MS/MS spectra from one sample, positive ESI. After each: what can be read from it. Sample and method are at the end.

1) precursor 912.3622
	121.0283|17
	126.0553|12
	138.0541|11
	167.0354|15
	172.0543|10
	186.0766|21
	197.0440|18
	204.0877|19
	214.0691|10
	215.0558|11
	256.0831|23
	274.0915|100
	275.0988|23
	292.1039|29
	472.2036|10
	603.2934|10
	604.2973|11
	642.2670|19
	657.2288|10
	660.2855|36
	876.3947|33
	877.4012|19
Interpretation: Fragments with one fitting formula: 126.0553 C6H8NO2+. Eluted at 0.8 min.

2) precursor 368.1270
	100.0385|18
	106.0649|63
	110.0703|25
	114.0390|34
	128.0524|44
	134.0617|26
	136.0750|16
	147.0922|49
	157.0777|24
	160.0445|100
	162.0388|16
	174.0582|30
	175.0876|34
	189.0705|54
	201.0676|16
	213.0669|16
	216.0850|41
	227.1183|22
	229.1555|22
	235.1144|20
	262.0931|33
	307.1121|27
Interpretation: Composition C16H22N3O5S+; not identified further. Class: Carboxylic acids and derivatives. Estimated probability 0.91. Eluted at 0.7 min.
Assigned peaks: 307.1121 C15H19N2O3S+ (CH3NO2 lost); 262.0931 C13H14N2O4+•; 235.1144 C14H19OS+ (C2H3N3O4 lost); 227.1183 C14H15N2O+ (C2H7NO4S lost); 216.0850 C13H14NS+ (C3H8N2O5 lost); 189.0705 C15H9+ (CH13N3O5S lost); 174.0582 C7H12NO2S+ (C9H10N2O3 lost); 162.0388 C5H8NO5+; 147.0922 C9H11N2+; 136.0750 C8H10NO+; 128.0524 C6H10NS+; 110.0703 C5H8N3+; 106.0649 C7H8N+; 100.0385 C4H6NO2+

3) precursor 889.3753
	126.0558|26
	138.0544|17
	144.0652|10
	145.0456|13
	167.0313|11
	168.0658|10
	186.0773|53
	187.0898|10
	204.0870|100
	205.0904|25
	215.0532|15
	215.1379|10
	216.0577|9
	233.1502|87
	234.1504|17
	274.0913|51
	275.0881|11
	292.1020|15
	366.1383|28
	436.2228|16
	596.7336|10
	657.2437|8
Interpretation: Best ion formula, uncertain: C35H61N4O22+. Estimated probability 0.71. Eluted at 1.1 min.
Assigned peaks: 436.2228 C25H30N3O4+; 366.1383 C14H24NO10+; 292.1020 C11H18NO8+; 275.0881 C10H15N2O7+; 274.0913 C11H16NO7+; 233.1502 C10H21N2O4+; 215.1379 C10H19N2O3+; 215.0532 C7H9N3O5+•; 204.0870 C8H14NO5+; 168.0658 C8H10NO3+; 144.0652 C6H10NO3+; 138.0544 C7H8NO2+; 126.0558 C6H8NO2+

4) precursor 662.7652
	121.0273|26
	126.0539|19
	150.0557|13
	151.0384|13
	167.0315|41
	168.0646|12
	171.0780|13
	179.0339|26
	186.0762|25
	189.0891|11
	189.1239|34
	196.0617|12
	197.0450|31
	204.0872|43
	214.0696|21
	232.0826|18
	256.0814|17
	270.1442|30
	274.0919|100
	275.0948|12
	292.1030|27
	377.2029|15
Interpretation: Unknown. Eluted at 0.6 min.

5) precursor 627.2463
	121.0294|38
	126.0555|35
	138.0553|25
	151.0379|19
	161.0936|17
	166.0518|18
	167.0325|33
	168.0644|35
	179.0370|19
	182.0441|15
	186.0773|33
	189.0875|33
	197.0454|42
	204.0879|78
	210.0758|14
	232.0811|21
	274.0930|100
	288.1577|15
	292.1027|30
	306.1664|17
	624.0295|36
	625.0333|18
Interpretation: Fragments with one fitting formula: 138.0553 C7H8NO2+, 126.0555 C6H8NO2+. Eluted at 0.6 min.

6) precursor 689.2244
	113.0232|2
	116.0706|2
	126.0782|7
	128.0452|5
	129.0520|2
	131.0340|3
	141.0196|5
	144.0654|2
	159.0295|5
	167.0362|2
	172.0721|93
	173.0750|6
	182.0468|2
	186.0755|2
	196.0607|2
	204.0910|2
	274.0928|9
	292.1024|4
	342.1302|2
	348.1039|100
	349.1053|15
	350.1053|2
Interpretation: Best ion formula, uncertain: C25H41N2O20+. A better scan would help confirm this. Estimated probability 0.56. Eluted at 0.7 min.
Assigned peaks: 348.1039 C14H20O10+•; 274.0928 C11H16NO7+; 159.0295 C6H7O5+

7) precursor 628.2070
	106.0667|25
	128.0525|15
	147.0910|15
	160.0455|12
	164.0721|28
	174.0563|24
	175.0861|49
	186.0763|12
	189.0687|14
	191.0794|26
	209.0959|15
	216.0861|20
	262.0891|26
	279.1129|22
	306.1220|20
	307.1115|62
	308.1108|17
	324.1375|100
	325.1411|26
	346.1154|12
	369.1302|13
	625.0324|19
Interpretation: Fragments with one fitting formula: 147.0910 C9H11N2+. Eluted at 1.3 min.

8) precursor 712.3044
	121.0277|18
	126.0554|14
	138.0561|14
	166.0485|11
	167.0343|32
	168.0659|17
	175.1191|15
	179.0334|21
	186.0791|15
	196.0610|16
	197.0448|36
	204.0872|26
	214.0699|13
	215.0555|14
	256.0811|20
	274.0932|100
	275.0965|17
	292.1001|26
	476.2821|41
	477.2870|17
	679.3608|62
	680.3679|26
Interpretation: Fragments with one fitting formula: 168.0659 C8H10NO3+, 126.0554 C6H8NO2+. Eluted at 0.8 min.

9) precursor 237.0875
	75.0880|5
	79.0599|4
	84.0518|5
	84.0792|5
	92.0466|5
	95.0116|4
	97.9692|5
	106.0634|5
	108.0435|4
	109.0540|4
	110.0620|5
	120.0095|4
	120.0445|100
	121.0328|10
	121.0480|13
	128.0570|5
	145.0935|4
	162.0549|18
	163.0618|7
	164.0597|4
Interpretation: Tentatively 2-[(4-acetamidobenzoyl)amino]acetic acid, CC(=O)Nc1ccc(C(=O)NCC(=O)O)cc1 (C11H12N2O4, [M+H]+). Class: Benzene and substituted derivatives. A better scan would help confirm this. Estimated probability 0.66. Eluted at 1.4 min.
Assigned peaks: 162.0549 C9H8NO2+ (C2H5NO2 lost); 120.0445 C7H6NO+ (C4H7NO3 lost); 108.0435 C6H6NO+ (C5H7NO3 lost)
Candidates for C11H12N2O4 [M+H]+, with the chance of each: 2-[(4-acetamidobenzoyl)amino]acetic acid, CC(=O)Nc1ccc(C(=O)NCC(=O)O)cc1 0.66; something else 0.34

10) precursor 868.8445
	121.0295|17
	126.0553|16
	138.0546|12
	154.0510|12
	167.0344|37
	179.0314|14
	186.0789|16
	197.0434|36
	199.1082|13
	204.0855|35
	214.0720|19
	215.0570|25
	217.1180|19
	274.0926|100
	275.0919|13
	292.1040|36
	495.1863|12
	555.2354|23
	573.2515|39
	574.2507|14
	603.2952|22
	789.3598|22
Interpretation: Fragments with one fitting formula: 126.0553 C6H8NO2+. Eluted at 0.8 min.

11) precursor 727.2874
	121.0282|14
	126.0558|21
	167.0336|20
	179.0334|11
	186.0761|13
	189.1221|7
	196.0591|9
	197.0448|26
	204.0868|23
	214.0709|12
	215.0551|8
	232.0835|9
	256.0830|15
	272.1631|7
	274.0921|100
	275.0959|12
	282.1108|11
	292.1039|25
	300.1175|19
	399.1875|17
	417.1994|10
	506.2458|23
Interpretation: Formula candidates: C28H47N4O18+, score 0.20. Fragments with one fitting formula: 126.0558 C6H8NO2+. Eluted at 0.6 min.

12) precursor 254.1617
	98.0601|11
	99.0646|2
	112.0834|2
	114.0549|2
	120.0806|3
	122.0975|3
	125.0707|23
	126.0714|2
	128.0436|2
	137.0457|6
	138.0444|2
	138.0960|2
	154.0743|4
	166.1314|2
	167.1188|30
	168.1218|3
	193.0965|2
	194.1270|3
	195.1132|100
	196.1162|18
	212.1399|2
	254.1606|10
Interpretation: [M+H]+ of C11H19N5O2; a weak lead is Verpacamide A, NC(N)=NCCCC1NC(=O)C2CCCN2C1=O or something close to it. Class: Carboxylic acids and derivatives. Estimated probability 0.66. Eluted at 0.5 min.
Assigned peaks: 254.1606 precursor; 195.1132 C10H15N2O2+ (CH5N3 lost); 167.1188 C9H15N2O+ (C2H5N3O lost); 137.0457 C5H5N4O+ (C6H15NO lost); 125.0707 C6H9N2O+ (C5H11N3O lost); 98.0601 C5H8NO+ (C6H12N4O lost)
Candidates for C11H19N5O2 [M+H]+, with the chance of each: Verpacamide A, NC(N)=NCCCC1NC(=O)C2CCCN2C1=O 0.66; something else 0.34

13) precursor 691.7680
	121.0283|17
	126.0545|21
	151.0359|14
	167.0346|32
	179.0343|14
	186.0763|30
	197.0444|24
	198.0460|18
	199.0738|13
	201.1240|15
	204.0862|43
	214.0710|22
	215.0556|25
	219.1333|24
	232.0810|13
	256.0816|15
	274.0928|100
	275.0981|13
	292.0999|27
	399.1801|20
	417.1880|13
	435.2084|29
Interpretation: Unknown. Eluted at 0.8 min.

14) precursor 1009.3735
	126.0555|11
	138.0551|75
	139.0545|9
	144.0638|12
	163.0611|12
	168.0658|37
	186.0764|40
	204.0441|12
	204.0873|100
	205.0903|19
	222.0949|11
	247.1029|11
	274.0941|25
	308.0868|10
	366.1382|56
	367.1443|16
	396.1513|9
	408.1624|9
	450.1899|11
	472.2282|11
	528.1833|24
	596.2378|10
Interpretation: C39H65N2O28+; most likely C39H66N2O29 as [M+H-H2O]+. No structure assigned. Class: Organooxygen compounds. Estimated probability 0.76. Eluted at 0.2 min.
Assigned peaks: 596.2378 C21H42NO18+; 472.2282 C33H30NO2+; 450.1899 C26H28NO6+; 396.1513 C15H26NO11+; 366.1382 C14H24NO10+; 274.0941 C14H14N2O4+•; 204.0873 C8H14NO5+; 186.0764 C8H12NO4+; 168.0658 C8H10NO3+; 139.0545 C11H7+; 138.0551 C7H8NO2+; 126.0555 C6H8NO2+
Candidates for C39H66N2O29 [M+H-H2O]+, with the chance of each: CC(=O)NC1C(O)OC(CO)C(OC2OC(CO)C(OC3OC(COC4OC(CO)C(O)C(O)C4O)C(O)C(OC4OC(C)C(O)C(O)C4O)C3OC3OC(CO)C(O)C3O)C(O)C2NC(C)=O)C1O 0.15; CC(=O)NC1C(OC2C(CO)OC(O)C(NC(C)=O)C2OC2OC(C)C(O)C(O)C2O)OC(CO)C(OC2OC(COC3OC(CO)C(O)C(O)C3O)C(O)C(O)C2OC2OCC(O)C(O)C2O)C1O 0.12; something else 0.73

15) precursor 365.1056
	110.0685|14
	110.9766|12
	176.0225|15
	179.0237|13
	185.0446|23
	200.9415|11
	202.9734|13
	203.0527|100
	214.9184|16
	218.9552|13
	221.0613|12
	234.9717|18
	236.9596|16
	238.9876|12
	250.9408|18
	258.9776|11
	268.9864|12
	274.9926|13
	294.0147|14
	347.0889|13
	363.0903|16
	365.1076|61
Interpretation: Best ion formula, uncertain: C12H22NaO11+. Eluted at 0.3 min.

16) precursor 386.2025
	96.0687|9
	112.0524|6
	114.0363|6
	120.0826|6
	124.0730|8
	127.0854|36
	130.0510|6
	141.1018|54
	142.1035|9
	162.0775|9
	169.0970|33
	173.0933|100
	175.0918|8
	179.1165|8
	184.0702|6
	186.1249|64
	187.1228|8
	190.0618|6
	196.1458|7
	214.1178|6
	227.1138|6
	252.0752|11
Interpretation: C16H28N5O6+; most likely C16H27N5O6 as [M+H]+. No structure assigned. Estimated probability 0.93. Eluted at 0.6 min.
Assigned peaks: 252.0752 C11H12N2O5+•; 227.1138 C9H15N4O3+ (C7H13NO3 lost); 214.1178 C9H16N3O3+ (C7H12N2O3 lost); 190.0618 C9H8N3O2+ (C7H20N2O4 lost); 187.1228 C12H15N2+ (C4H13N3O6 lost); 169.0970 C8H13N2O2+; 162.0775 C7H8N5+; 141.1018 C7H13N2O+
Candidates for C16H27N5O6 [M+H]+, with the chance of each: CC(C)C(NC(=O)C(N)CC(N)=O)C(=O)N1CCCC1C(=O)NCC(=O)O (in silico) 0.18; something else 0.82

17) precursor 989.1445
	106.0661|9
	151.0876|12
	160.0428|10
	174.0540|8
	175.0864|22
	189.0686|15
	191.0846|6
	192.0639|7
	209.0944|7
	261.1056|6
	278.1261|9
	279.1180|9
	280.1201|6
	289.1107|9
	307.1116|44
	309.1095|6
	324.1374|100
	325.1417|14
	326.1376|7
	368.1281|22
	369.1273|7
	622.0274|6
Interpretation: Unknown. Eluted at 1.3 min.

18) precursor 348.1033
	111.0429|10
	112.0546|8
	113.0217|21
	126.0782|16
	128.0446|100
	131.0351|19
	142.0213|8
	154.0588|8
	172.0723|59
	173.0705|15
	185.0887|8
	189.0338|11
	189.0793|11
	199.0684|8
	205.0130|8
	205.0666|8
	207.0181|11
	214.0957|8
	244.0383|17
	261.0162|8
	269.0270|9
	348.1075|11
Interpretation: Best ion formula, uncertain: C12H18N3O9+. Estimated probability 0.64. Eluted at 0.4 min.
Assigned peaks: 348.1075 precursor; 189.0793 C11H11NO2+•; 173.0705 C10H9N2O+ (C2H9NO8 lost); 172.0723 C6H10N3O3+ (C6H8O6 lost); 128.0446 C4H6N3O2+; 113.0217 C3H3N3O2+•
Candidates for C12H17N3O9 [M+H]+, with the chance of each: Cc1ncc([N+](=O)[O-])n1CCOC1OC(C(=O)O)C(O)C(O)C1O 0.40; Cc1nc([N+](=O)[O-])cn1CCOC1OC(C(=O)O)C(O)C(O)C1O (in silico) 0.03; something else 0.57

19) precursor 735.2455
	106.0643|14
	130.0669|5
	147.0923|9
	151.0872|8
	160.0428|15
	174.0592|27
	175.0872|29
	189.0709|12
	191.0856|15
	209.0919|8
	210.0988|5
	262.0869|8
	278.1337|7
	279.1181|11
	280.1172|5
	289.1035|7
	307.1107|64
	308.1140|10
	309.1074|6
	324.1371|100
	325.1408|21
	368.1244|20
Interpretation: Best ion formula, uncertain: C32H43N6O10S2+. Class: Carboxylic acids and derivatives. Estimated probability 0.89. Eluted at 1.3 min.
Assigned peaks: 209.0919 C10H13N2O3+; 189.0709 C15H9+; 175.0872 C10H11N2O+; 174.0592 C7H12NO2S+; 160.0428 C6H10NO2S+; 151.0872 C8H11N2O+; 147.0923 C9H11N2+; 106.0643 C7H8N+
Candidates for C16H21N3O5S [2M+H]+, with the chance of each: CC1(C)SC(C(NC(=O)C(N)c2ccccc2)C(=O)O)NC1C(=O)O 0.30; something else 0.70

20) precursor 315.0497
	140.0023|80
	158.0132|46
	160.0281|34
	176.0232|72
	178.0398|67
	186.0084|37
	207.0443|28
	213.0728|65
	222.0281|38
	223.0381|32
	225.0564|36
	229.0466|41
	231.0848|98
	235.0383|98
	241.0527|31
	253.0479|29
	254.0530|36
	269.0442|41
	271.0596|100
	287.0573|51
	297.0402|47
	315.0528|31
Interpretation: Best ion formula, uncertain: C16H11O7+. A better scan would help confirm this. Much of the strong signal is not assigned to this ion. Eluted at 0.3 min.

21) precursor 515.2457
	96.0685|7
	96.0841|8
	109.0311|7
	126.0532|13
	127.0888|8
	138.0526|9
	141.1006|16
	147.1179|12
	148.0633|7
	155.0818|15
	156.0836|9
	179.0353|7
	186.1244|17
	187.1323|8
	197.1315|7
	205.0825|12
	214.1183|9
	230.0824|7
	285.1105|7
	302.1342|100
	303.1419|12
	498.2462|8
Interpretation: C21H35N6O9+; most likely C21H34N6O9 as [M+H]+. No structure assigned. Class: Carboxylic acids and derivatives. A better scan would help confirm this. Estimated probability 0.92. Eluted at 1.0 min.
Assigned peaks: 302.1342 C12H20N3O6+; 230.0824 C13H12NO3+; 214.1183 C9H16N3O3+; 197.1315 C15H17+; 187.1323 C10H19O3+; 186.1244 C8H16N3O2+; 155.0818 C7H11N2O2+; 126.0532 C4H6N4O+•
Candidates for C21H34N6O9 [M+H]+, with the chance of each: CC(C)C(NC(=O)C(N)CC(N)=O)C(=O)N1CCCC1C(=O)NCC(=O)NC(CCC(=O)O)C(=O)O (in silico) 0.19; something else 0.81

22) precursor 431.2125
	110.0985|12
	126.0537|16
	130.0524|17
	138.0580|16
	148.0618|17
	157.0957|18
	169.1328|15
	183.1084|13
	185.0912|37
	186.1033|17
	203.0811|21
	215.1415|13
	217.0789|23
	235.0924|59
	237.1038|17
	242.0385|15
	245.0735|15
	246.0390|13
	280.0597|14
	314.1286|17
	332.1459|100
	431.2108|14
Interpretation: C18H31N4O8+; most likely C18H30N4O8 as [M+H]+. No structure assigned. A better scan would help confirm this. Estimated probability 0.83. Eluted at 0.7 min.
Assigned peaks: 431.2108 precursor; 332.1459 C13H22N3O7+ (C5H9NO lost); 245.0735 C4H13N4O8+ (C14H18 lost); 235.0924 C8H15N2O6+ (C10H16N2O2 lost); 215.1415 C13H17N3+•; 203.0811 C11H11N2O2+; 186.1033 C11H12N3+; 185.0912 C8H13N2O3+; 183.1084 C4H15N4O4+; 169.1328 C9H17N2O+; 130.0524 C8H6N2+•; 126.0537 C4H6N4O+•
Candidates for C18H30N4O8 [M+H]+, with the chance of each: CC(C)C(N)C(=O)N1CCCC1C(=O)NC(CO)C(=O)NC(CCC(=O)O)C(=O)O (in silico) 0.15; something else 0.85

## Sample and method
Species: Mus musculus
Instrument: impact
Material: feces
Genotype: ApoE knockout
Dataset: ApoE-Knockout Mice Hypoxia Antibiotics
Keywords: Fecal, Mouse, Hypoxia
